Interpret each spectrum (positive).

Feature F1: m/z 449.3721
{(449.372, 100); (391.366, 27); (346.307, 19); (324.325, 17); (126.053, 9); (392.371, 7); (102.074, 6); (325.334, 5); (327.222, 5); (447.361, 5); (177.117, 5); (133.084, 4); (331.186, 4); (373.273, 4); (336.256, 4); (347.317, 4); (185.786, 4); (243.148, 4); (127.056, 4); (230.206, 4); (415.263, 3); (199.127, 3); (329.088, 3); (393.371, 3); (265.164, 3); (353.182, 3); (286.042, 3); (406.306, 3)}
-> Best ion formula, uncertain: C25H50N2NaO3+. A better scan would help confirm this. tR 6.6 min.

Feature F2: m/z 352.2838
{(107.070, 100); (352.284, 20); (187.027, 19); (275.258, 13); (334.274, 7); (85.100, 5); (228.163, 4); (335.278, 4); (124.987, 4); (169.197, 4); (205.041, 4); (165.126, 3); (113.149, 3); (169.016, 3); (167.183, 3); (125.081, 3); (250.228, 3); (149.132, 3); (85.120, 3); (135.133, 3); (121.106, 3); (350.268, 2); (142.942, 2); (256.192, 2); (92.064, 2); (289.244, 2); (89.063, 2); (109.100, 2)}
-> Peaks explained: 334.274 C21H36NO2+, 275.258 C16H35O3+, 107.070 C4H11O3+, 85.100 C6H13+. Best ion formula, uncertain: C21H38NO3+. Estimated probability 0.54. tR 5.8 min.

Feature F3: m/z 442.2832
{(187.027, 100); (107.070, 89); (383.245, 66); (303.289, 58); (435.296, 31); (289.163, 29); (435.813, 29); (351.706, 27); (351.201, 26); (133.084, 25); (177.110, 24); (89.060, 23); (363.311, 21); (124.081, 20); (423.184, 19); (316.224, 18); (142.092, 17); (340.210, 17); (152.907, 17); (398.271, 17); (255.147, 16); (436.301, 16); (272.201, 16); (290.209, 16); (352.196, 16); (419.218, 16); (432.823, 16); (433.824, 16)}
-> Small ions: 107.070 C4H11O3+, 89.060 C4H9O2+. tR 6.8 min.

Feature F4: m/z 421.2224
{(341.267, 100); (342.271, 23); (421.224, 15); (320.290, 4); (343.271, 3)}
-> Losses from the precursor: SO3 to 341.267. [M+Na]+ of C18H38O7S; probably 2-[2-(2-dodecoxyethoxy)ethoxy]ethyl hydrogen sulfate, CCCCCCCCCCCCOCCOCCOCCOS(=O)(=O)O or a near isomer. Estimated probability 0.71. tR 5.9 min.
Chance of each structure for C18H38O7S [M+Na]+: 2-[2-(2-dodecoxyethoxy)ethoxy]ethyl hydrogen sulfate, CCCCCCCCCCCCOCCOCCOCCOS(=O)(=O)O (0.71) | none of these (0.29)

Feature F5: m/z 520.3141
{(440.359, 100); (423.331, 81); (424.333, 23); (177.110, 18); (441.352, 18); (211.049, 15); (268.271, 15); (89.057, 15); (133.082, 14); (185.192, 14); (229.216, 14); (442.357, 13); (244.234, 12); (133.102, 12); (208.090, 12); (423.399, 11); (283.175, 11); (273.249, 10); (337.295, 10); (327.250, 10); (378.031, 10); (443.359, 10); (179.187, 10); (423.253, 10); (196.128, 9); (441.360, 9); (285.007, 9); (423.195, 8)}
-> Losses from the precursor: SO3 to 440.359. Small ions: 133.102 C10H13+. tR 5.6 min.

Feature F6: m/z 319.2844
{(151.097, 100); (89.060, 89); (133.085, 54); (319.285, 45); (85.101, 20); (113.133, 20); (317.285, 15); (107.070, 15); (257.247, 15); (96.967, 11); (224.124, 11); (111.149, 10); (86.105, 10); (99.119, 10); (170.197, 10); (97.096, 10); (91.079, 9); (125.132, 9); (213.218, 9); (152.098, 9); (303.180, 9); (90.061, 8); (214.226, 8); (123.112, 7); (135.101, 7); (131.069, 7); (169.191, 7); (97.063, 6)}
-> Fragments: 151.097 C6H15O4+, 113.133 C8H17+, 107.070 C4H11O3+, 85.101 C6H13+. Ion C18H39O4+, likely [M+H]+ of C18H38O4; structure open. Class: Organooxygen compounds. Estimated probability 0.95. tR 5.9 min.
Chance of each structure for C18H38O4 [M+H]+: Triethylene Glycol Monododecyl Ether, CCCCCCCCCCCCOCCOCCOCCO (0.30) | none of these (0.70)

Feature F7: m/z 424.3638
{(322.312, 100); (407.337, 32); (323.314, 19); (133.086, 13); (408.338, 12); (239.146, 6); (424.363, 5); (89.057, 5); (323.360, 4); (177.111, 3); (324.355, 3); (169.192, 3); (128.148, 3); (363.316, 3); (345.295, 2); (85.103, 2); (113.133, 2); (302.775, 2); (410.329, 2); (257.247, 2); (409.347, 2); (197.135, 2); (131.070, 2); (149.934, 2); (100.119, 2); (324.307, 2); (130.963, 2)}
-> Losses from the precursor: NH3 to 407.337. Best ion formula, uncertain: C22H50NO6+. A better scan would help confirm this. Estimated probability 0.72. tR 6.2 min.

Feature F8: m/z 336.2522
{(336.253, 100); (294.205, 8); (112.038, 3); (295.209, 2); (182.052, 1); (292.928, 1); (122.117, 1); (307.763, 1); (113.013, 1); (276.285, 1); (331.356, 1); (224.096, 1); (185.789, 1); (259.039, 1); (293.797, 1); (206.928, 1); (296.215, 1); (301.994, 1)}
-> Losses from the precursor: C3H6 to 294.205. Main product ions: 294.205 C15H29NNaO3+, 112.038 C3H7NNaO2+. Tentatively propan-2-yl 2-[dodecanoyl(methyl)amino]acetate, CCCCCCCCCCCC(=O)N(C)CC(=O)OC(C)C or a related isomer (C18H35NO3, [M+Na]+). Estimated probability 0.58. tR 7.2 min.

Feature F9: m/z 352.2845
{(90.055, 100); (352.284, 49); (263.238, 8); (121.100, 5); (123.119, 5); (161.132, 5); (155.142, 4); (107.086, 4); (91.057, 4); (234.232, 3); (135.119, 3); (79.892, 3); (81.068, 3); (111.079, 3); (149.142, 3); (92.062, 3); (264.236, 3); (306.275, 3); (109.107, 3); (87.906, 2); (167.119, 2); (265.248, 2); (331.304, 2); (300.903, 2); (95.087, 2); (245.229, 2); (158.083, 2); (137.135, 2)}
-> Fragment formulas: 263.238 C18H31O+, 90.055 C3H8NO2+. Ion C21H38NO3+, likely [M+H]+ of C21H37NO3; structure open. Class: Carboxylic acids and derivatives. Estimated probability 0.86. tR 7.1 min.

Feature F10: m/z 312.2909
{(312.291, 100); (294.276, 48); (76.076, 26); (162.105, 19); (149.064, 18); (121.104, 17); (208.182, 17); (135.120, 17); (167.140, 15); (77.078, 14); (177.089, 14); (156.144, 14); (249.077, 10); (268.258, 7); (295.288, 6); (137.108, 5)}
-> Best ion formula, uncertain: C19H38NO2+. tR 6.7 min.

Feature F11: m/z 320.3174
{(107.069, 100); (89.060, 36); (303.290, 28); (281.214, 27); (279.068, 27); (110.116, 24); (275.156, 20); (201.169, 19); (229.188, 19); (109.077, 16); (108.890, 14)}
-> Losses from the precursor: NH3 to 303.290. Small ions: 109.077 C6H9N2+, 107.069 C4H11O3+, 89.060 C4H9O2+. tR 6.8 min.

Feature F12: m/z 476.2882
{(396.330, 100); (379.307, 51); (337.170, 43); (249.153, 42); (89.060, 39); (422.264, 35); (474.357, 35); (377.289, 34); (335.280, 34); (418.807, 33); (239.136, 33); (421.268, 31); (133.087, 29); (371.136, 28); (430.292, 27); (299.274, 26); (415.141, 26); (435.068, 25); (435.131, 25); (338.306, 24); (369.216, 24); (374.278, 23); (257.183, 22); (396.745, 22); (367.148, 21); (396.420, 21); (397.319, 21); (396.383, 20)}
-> Losses from the precursor: SO3 to 396.330. Small ions: 89.060 C4H9O2+. tR 5.6 min.

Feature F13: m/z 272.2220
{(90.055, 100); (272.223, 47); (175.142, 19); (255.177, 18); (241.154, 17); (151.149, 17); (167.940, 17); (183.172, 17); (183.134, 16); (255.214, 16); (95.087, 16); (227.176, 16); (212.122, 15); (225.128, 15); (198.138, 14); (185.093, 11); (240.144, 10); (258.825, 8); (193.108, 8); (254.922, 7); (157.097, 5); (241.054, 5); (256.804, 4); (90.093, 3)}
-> Main product ions: 151.149 C11H19+, 90.055 C3H8NO2+. Ion C15H30NO3+, likely [M+H]+ of C15H29NO3; structure open. tR 6.6 min.

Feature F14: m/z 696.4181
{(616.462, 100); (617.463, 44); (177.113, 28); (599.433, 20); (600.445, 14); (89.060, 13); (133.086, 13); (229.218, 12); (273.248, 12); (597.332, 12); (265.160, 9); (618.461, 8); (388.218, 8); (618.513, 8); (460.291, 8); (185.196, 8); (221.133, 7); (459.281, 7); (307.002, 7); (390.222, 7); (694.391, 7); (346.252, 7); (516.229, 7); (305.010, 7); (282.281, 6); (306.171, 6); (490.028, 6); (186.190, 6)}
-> Losses from the precursor: SO3 to 616.462. Small ions: 89.060 C4H9O2+. tR 5.6 min.

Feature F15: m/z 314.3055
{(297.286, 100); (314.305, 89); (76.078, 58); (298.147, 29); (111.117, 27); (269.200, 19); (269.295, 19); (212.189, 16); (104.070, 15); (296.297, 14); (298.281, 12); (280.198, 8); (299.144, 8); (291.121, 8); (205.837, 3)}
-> Assigned ions: 296.297 C19H38NO+, 111.117 C8H15+, 104.070 C4H10NO2+. Best ion formula, uncertain: C19H40NO2+. Much of the strong signal is not assigned to this ion. tR 6.6 min.

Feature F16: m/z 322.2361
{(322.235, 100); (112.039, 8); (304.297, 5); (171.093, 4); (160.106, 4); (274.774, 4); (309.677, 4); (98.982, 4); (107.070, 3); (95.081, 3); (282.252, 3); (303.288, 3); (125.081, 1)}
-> Small ions: 112.039 C5H6NO2+, 107.070 C4H11O3+. tR 6.7 min.

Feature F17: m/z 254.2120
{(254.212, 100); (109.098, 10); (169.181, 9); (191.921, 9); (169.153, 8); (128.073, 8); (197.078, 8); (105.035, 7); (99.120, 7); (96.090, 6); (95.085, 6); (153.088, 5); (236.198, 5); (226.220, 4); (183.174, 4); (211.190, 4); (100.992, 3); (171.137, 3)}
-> Best ion formula, uncertain: C15H28NO2+. Possibly formed in the source. tR 5.7 min.

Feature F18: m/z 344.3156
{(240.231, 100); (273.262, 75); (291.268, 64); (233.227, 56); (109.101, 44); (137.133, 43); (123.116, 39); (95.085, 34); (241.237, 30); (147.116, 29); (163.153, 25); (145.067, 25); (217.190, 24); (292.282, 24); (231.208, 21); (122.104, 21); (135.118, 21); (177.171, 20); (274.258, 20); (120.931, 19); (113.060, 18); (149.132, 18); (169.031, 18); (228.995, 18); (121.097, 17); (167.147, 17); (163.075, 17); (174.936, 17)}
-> Fragments: 291.268 C20H35O+, 240.231 C15H30NO+, 233.227 C17H29+. Best ion formula, uncertain: C20H42NO3+. tR 5.5 min.

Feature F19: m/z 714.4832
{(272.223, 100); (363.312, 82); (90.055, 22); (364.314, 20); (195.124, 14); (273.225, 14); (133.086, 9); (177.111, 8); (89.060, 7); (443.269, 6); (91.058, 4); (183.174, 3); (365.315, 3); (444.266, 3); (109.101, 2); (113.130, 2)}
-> Small ions: 90.055 C3H8NO2+, 89.060 C4H9O2+. tR 6.0 min.

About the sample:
Study organism: Homo sapiens
MS platform: maXis
Preparation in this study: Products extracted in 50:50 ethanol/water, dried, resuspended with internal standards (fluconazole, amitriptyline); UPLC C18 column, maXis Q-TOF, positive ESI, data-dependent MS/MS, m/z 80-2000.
Run details: material: personal beauty product; method: UPLC-Q-TOF maXis positive mode
Title: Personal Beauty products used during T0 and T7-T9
